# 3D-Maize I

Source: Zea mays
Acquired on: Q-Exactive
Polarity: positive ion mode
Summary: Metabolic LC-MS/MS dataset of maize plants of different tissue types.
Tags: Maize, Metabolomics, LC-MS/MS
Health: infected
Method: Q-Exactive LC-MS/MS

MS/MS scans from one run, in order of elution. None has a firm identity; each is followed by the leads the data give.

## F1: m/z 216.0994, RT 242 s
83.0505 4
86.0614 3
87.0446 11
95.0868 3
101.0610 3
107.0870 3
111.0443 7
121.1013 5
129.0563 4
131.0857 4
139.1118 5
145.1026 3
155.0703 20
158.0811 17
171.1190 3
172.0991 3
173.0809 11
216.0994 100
Ion formula probably C11H15NNaO2+.
Peak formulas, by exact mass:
  216.0994 precursor
  173.0809 C9H12NNaO+•
  155.0703 C9H10NNa+•
  139.1118 C9H15O+ (C2NNaO lost)
  131.0857 C10H11+ (CH4NNaO2 lost)
  121.1013 C9H13+ (C2H2NNaO2 lost)
  111.0443 C6H7O2+
  87.0446 C4H7O2+

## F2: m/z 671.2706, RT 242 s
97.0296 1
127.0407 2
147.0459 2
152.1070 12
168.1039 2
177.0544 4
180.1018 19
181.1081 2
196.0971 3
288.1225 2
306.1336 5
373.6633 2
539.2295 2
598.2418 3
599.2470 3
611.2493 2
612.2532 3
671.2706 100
Losses from the precursor: C2H4O2 to 611.2493, C5H8O4 to 539.2295.

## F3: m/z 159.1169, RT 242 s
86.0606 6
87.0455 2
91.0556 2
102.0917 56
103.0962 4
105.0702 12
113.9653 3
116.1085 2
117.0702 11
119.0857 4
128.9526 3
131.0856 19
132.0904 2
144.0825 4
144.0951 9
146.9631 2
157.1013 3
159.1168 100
The ion is C12H15+. May be an in-source fragment.

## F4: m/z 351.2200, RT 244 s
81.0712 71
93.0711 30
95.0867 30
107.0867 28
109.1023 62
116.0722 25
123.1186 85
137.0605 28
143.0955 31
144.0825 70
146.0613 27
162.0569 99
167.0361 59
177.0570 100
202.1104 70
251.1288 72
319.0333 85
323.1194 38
Low-mass fragments fit 137.0605 C8H9O2+.

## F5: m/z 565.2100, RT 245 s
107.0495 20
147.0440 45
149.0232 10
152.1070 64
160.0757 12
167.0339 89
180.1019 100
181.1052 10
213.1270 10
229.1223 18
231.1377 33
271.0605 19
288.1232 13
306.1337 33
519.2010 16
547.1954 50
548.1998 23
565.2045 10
Low-mass fragments fit 107.0495 C7H7O+. Tentative formulas, best first: C35H30N2NaO4+ (score 0.20, explains 81%).

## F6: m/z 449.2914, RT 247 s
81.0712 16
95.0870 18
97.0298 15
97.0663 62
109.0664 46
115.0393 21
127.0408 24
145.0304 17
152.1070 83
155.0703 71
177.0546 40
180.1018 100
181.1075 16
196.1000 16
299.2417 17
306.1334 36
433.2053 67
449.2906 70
Ion formula probably C26H41O6+. A better scan would help confirm this. Much of the strong signal is not assigned to this ion.

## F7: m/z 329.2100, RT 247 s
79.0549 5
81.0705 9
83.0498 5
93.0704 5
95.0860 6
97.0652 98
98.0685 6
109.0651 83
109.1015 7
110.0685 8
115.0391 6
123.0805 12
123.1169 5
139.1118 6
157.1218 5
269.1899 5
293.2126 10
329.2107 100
[M+H]+ of C21H28O3; a weak lead is CC(=O)C12OC1CC1C3CCC4=CC(=O)CCC4(C)C3CCC12C or something close to it.
Chance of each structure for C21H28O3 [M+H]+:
  CC(=O)C12OC1CC1C3CCC4=CC(=O)CCC4(C)C3CCC12C, p=0.41
  CC12CCC(=O)C=C1CCC1C2CCC2(C)C1CCC21OCC1=O, p=0.19
  Segesterone, C=C1CC2C3CCC4=CC(=O)CCC4C3CCC2(C)C1(O)C(C)=O, p=0.05
  CC1OC12C(=O)CC1C3CCC4=CC(=O)CCC4(C)C3CCC12C, p=0.04
  not listed, p=0.31
Peak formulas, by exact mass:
  329.2107 precursor
  269.1899 C19H25O+ (C2H4O2 lost)
  157.1218 C9H17O2+
  139.1118 C9H15O+
  123.1169 C9H15+
  123.0805 C8H11O+
  115.0391 C5H7O3+
  109.1015 C8H13+
  109.0651 C7H9O+
  97.0652 C6H9O+
  95.0860 C7H11+
  93.0704 C7H9+
  83.0498 C5H7O+
  81.0705 C6H9+
  79.0549 C6H7+

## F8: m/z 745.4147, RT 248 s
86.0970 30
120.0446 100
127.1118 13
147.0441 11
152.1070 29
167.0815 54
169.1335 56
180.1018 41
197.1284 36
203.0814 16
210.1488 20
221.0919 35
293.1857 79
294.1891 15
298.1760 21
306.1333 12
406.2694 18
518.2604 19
Low-mass fragments fit 127.1118 C8H15O+, 86.0970 C5H12N+.

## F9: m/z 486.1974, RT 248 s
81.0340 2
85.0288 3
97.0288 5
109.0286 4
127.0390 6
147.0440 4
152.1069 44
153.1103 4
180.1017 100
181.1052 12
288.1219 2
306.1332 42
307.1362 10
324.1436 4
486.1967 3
Low-mass fragments fit 127.0390 C6H7O3+. Tentative formulas, best first: C23H36NO6S2+ (score 0.09, explains 96%).

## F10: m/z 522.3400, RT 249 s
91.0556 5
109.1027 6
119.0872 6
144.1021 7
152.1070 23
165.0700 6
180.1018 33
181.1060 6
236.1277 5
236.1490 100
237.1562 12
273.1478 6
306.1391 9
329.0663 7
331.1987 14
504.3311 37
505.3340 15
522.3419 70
Losses from the precursor: H2O to 504.3311. Low-mass fragments fit 144.1021 C7H14NO2+.

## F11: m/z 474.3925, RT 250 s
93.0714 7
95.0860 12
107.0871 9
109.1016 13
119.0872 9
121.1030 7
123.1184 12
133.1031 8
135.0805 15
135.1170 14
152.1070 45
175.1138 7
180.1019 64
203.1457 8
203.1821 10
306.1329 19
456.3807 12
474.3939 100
Tentative formulas, best first: C30H52NO3+ (score 0.74, explains 41%). Top candidate: [M+H]+ of C30H51NO3. If C30H52NO3+: main product ions: 180.1019 C10H14NO2+, 152.1070 C9H14NO+, 135.1170 C10H15+, 135.0805 C9H11O+, 109.1016 C8H13+, 95.0860 C7H11+.

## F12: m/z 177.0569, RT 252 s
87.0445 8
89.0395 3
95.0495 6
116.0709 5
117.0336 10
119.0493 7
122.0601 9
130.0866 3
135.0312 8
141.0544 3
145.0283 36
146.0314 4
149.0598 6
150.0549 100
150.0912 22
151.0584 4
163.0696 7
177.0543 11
Probably not a sample metabolite as such: calcium adduct ion, CaC7H11N3+.

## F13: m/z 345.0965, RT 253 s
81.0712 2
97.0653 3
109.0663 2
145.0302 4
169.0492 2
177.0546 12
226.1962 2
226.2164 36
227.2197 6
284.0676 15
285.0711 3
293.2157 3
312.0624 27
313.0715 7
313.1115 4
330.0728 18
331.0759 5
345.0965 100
C18H17O7+; most likely C18H16O7 as [M+H]+. No structure assigned.
Peak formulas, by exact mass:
  345.0965 precursor
  330.0728 C17H14O7+•
  313.0715 C17H13O6+ (CH4O lost)
  312.0624 C17H12O6+•
  284.0676 C16H12O5+•
  177.0546 C10H9O3+
  169.0492 C8H9O4+
  97.0653 C6H9O+

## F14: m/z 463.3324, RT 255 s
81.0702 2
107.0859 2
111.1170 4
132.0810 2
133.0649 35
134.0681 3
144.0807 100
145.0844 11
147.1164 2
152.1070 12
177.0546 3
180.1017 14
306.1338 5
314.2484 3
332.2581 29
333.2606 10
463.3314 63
Ion formula probably C30H43N2O2+.
Peak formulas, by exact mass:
  463.3314 precursor
  332.2581 C21H34NO2+
  180.1017 C10H14NO2+
  152.1070 C9H14NO+
  144.0807 C10H10N+
  133.0649 C9H9O+
  111.1170 C8H15+

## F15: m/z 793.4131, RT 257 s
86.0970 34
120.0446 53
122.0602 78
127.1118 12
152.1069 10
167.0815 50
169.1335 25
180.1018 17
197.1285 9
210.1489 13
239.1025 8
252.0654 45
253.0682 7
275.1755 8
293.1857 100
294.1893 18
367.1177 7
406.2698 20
[M+H]+ of C41H56N6O10; a weak lead is Haereoplantin C, CC=C(NC(=O)CCCCCCC)C(=O)NC(=CC)C(=O)NC(CC(C)C)C(=O)NC(C(=O)Nc1ccc(C(=O)NC(C(=O)O)C(C)O)cc1)c1ccc(O)cc1 or something close to it.
Chance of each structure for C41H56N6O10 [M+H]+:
  Haereoplantin C, CC=C(NC(=O)CCCCCCC)C(=O)NC(=CC)C(=O)NC(CC(C)C)C(=O)NC(C(=O)Nc1ccc(C(=O)NC(C(=O)O)C(C)O)cc1)c1ccc(O)cc1, p=0.40
  not listed, p=0.60
Peak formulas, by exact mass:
  367.1177 C21H19O6+
  293.1857 C16H25N2O3+
  275.1755 C16H23N2O2+
  252.0654 C15H10NO3+
  239.1025 C11H15N2O4+
  210.1489 C12H20NO2+
  197.1285 C10H17N2O2+
  180.1018 C10H14NO2+
  169.1335 C9H17N2O+
  167.0815 C8H11N2O2+
  152.1069 C9H14NO+
  127.1118 C8H15O+
  122.0602 C7H8NO+
  120.0446 C7H6NO+
  86.0970 C5H12N+
